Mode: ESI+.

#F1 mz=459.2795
strong (>30%): 89.059 [C4H9O2+ (piece *CCOCCO)] 133.085 [C6H13O3+ (piece *CCOCCOCCO)] 177.113 459.280 [precursor]
medium (5-30%): 87.044 [C4H7O2+] 91.079 131.071 [C6H11O3+] 166.216 221.138 [C10H21O5+ (piece *CCOCCOCCOCCOCCO)] 265.164 283.173 284.029 327.211 337.060 415.247 415.273 417.093
weak (<5%): 117.086 124.077 217.006 225.040 232.049 250.079 335.071 369.202 371.111 392.082 453.119
ID: Likely decaethylene glycol, OCCOCCOCCOCCOCCOCCOCCOCCOCCOCCO (C20H42O11, [M+H]+). Class: Organooxygen compounds. Confidence 0.82. It comes off at 2.5 min.
Possible structures for C20H42O11 [M+H]+ (probability): decaethylene glycol, OCCOCCOCCOCCOCCOCCOCCOCCOCCOCCO (0.82) | other (0.18)

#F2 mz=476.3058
strong (>30%): 89.060 [C4H9O2+ (piece *CCOCCO)] 133.085 459.280 [C20H43O11+ loss of NH3] 460.283 476.306 [precursor]
medium (5-30%): 109.102 [C8H13+] 142.123 145.045 149.057 177.110 203.063 216.119 230.156 239.136 244.094 267.155 289.041 295.132 297.040 307.002 317.239 334.094 372.226 415.266 437.081 459.364 465.267 474.225
ID: Likely decaethylene glycol, OCCOCCOCCOCCOCCOCCOCCOCCOCCOCCO (C20H42O11, [M+NH4]+). Confidence 0.83. It comes off at 2.6 min.
Possible structures for C20H42O11 [M+NH4]+ (probability): decaethylene glycol, OCCOCCOCCOCCOCCOCCOCCOCCOCCOCCO (0.83) | other (0.17)

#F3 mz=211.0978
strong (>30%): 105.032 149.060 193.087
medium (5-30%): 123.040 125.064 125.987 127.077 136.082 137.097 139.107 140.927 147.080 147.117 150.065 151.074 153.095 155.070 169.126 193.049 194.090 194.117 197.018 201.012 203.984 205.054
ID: Precursor loses H2O to 193.087. Fragments with one fitting formula: 155.070 C8H11O3+, 147.117 C11H15+, 137.097 C9H13O+. It comes off at 2.6 min.

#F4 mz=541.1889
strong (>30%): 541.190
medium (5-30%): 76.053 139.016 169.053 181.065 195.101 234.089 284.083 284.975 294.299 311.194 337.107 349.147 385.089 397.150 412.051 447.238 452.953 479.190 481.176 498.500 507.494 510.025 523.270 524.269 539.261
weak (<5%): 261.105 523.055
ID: Tentative composition C23H34NaO13+. This ion alone may not settle the call. It comes off at 2.6 min.

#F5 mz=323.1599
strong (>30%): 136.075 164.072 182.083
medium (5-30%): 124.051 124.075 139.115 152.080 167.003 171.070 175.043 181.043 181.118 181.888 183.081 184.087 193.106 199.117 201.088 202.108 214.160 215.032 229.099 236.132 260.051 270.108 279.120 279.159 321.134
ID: Tentative composition C16H23N2O5+. A better scan would help confirm this. It comes off at 2.6 min.

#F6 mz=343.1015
strong (>30%): 163.076 [C10H11O2+] 181.051 [C9H9O4+]
medium (5-30%): 105.033 [C7H5O+] 163.045 182.052 325.090
weak (<5%): 110.038 115.040 117.069 135.106 153.056 155.071 164.080 181.022 195.032 196.957 199.061 206.052 212.986 214.077 215.080 264.056 267.135 297.005 312.145 341.126 341.171 341.207
ID: Likely formula C15H20O10 ([M+H-H2O]+, ion C15H19O9+). A better scan would help confirm this. Confidence 0.86. It comes off at 2.6 min.
Possible structures for C15H20O10 [M+H-H2O]+ (probability): COc1cc(C(=O)OCC2OC(O)C(O)C(O)C2O)cc(OC)c1O (0.42) | Benzoic acid + 1O, 2MeO, O-Hex, COc1cc(C(=O)OC2OC(CO)C(O)C(O)C2O)cc(OC)c1O (0.08) | COc1cc(C(=O)OC2C(O)OC(CO)C(O)C2O)cc(OC)c1O (0.04) | COc1cc(C(=O)OCC(O)C(O)C(O)C(O)C=O)cc(OC)c1O (in silico) (0.03) | other (0.43)

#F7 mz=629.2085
strong (>30%): 181.050 [C9H9O4+]
medium (5-30%): 182.050 199.063 207.072 309.098 [C15H17O7+] 325.090 327.102 [C22H15O3+] 343.103 [C15H19O9+]
weak (<5%): 139.039 140.029 153.055 155.072 165.050 183.057 192.039 235.064 251.054 251.094 256.083 269.113 310.097 338.121 344.104 365.135 386.658 399.113 489.161 [C21H29O13+] 531.134
ID: Likely formula C28H36O16 ([M+H]+, ion C28H37O16+). A better scan would help confirm this. Confidence 0.78. It comes off at 2.6 min.

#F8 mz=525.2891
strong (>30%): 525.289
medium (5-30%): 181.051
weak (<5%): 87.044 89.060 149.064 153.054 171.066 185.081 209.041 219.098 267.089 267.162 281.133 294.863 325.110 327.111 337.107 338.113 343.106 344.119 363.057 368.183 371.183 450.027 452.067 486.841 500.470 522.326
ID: Composition C22H46NaO12+; not identified further. This ion alone may not settle the call. It comes off at 2.6 min.

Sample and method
Species: Homo sapiens
Instrument: maXis
Material: feces
Study: Danone fermentation study
Accession: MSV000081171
